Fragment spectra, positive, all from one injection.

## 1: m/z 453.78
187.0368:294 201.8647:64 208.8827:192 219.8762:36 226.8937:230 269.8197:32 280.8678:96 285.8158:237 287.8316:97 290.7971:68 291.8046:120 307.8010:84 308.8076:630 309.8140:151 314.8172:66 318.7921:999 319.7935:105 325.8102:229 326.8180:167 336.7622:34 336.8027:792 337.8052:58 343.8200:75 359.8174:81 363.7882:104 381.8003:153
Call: Reads as inorganic or metal-containing ion. Estimated probability 0.80. Eluted at 650 s.

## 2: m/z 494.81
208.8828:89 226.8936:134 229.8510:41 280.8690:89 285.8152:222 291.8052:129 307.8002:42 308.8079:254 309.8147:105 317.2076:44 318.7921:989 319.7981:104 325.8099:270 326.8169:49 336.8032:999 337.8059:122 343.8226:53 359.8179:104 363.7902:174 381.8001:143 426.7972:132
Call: Reads as inorganic or metal-containing ion. Estimated probability 0.80. Eluted at 651 s.

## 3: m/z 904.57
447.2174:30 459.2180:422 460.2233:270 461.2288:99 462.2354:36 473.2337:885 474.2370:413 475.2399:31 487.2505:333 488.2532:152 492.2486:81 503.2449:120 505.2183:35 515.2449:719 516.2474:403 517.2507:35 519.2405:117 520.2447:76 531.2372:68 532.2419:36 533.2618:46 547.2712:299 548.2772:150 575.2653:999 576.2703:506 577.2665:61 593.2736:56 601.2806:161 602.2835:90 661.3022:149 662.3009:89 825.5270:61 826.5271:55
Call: Likely formula C55H74N4O7 ([M+H]+, ion C55H75N4O7+). Likely class: Tetrapyrroles and derivatives. The selected precursor is its M+1 isotope peak. Estimated probability 0.86. Eluted at 651 s.

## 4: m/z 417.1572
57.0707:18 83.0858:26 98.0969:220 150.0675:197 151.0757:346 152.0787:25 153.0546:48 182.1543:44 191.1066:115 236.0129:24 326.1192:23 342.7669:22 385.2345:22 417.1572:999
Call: Small ions: 153.0546 C8H9O3+, 151.0757 C9H11O2+, 98.0969 C6H12N+, 83.0858 C6H11+. No confident formula. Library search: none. Eluted at 651 s.

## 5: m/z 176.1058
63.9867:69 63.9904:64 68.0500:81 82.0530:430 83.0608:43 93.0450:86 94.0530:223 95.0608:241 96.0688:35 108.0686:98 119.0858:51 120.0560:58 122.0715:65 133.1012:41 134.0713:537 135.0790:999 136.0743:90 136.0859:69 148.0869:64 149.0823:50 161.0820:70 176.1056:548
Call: Small ions: 161.0820 C8H9N4+, 148.0869 C8H10N3+, 134.0713 C7H8N3+, 122.0715 C6H8N3+, 120.0560 C6H6N3+, 119.0858 C9H11+, 68.0500 C4H6N+. No confident formula. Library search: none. Eluted at 652 s.

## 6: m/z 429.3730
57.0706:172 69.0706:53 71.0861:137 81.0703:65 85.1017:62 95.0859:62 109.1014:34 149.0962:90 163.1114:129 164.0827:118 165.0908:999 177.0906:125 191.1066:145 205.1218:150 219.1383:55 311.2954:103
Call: Small ions: 149.0962 C10H13O+, 95.0859 C7H11+, 85.1017 C6H13+, 81.0703 C6H9+, 71.0861 C5H11+. No confident formula. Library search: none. Eluted at 652 s.

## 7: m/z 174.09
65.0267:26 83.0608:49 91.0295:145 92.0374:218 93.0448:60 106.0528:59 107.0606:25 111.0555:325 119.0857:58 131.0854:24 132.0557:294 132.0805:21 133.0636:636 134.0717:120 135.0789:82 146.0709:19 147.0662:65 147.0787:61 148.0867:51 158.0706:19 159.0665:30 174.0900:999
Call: Small ions: 134.0717 C7H8N3+, 132.0557 C7H6N3+, 119.0857 C9H11+. No confident formula. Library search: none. Eluted at 652 s.

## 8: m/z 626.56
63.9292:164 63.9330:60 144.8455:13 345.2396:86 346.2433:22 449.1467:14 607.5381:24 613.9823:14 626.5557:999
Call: Reads as inorganic or metal-containing ion. Estimated probability 0.65. Eluted at 654 s.

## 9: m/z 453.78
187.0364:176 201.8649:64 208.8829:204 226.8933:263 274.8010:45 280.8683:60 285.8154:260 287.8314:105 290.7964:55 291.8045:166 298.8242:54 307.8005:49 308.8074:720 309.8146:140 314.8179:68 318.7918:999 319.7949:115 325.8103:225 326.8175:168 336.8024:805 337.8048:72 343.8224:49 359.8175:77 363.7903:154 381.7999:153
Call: Reads as inorganic or metal-containing ion. Estimated probability 0.80. Eluted at 654 s.

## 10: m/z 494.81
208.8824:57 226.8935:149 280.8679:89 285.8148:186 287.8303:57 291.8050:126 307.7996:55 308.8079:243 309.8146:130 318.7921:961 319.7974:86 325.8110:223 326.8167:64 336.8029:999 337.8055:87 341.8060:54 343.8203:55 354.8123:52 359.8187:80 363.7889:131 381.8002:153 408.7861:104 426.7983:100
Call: Reads as inorganic or metal-containing ion. Estimated probability 0.80. Eluted at 654 s.

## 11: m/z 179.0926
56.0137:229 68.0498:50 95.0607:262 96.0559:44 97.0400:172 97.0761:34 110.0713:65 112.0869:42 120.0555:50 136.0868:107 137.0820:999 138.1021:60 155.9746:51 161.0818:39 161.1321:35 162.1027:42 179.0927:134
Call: Small ions: 137.0820 C6H9N4+, 136.0868 C7H10N3+, 120.0555 C6H6N3+, 110.0713 C5H8N3+, 97.0400 C4H5N2O+, 95.0607 C5H7N2+, 68.0498 C4H6N+. No confident formula. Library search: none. Eluted at 655 s.

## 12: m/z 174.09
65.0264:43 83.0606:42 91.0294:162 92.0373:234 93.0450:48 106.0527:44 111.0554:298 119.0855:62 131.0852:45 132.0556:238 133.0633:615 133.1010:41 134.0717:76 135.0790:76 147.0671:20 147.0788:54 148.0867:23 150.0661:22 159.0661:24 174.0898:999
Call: Small ions: 134.0717 C7H8N3+, 132.0556 C7H6N3+, 131.0852 C10H11+, 119.0855 C9H11+. No confident formula. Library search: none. Eluted at 655 s.

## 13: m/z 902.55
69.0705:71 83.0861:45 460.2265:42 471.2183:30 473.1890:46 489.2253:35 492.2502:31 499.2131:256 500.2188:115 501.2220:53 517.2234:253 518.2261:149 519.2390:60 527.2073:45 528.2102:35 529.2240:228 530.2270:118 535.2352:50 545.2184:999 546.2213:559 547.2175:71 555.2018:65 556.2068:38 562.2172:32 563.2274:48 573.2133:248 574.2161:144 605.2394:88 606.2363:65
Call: Likely formula C55H72N4O7 ([M+H]+, ion C55H73N4O7+). The selected precursor is its M+1 isotope peak. Estimated probability 0.83. Eluted at 656 s.

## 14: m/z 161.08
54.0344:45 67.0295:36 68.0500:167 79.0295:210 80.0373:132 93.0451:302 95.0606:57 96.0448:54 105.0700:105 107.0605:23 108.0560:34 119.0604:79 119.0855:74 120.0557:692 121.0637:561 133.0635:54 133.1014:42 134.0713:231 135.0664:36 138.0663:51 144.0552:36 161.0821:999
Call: Small ions: 96.0448 C5H6NO+, 95.0606 C5H7N2+, 93.0451 C5H5N2+, 79.0295 C4H3N2+, 68.0500 C4H6N+, 67.0295 C3H3N2+, 54.0344 C3H4N+. No confident formula. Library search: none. Eluted at 656 s.

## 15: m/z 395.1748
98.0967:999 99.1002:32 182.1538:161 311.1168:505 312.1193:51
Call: Small ions: 98.0967 C6H12N+. No confident formula. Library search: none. Eluted at 656 s.

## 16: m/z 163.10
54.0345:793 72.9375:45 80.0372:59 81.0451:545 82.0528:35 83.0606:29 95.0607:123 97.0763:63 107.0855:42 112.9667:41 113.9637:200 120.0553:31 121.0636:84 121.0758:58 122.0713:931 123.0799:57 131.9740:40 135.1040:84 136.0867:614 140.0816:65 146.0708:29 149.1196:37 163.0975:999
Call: Small ions: 95.0607 C5H7N2+, 81.0451 C4H5N2+. No confident formula. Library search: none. Eluted at 657 s.

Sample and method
Organism: Euphorbiaceae
Acquired on: Q-Exactive Plus
Preparation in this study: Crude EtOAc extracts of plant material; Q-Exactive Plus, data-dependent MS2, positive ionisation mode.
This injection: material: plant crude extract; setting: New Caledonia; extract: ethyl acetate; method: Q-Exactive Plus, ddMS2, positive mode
Title: New Caledonian Euphorbiaceae part1
Keywords: euphorbiaceae, new-caledonia
Repository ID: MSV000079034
